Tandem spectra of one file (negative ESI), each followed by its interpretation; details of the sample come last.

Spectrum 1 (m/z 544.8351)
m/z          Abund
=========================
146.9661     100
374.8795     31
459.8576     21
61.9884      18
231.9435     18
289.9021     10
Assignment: Reads as inorganic or metal-containing ion.

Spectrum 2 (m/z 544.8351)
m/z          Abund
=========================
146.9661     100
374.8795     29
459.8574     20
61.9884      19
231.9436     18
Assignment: Reads as inorganic or metal-containing ion.

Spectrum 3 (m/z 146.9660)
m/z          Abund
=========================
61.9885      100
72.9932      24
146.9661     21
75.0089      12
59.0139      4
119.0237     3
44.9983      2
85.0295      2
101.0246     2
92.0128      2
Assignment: No formula scored well. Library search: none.
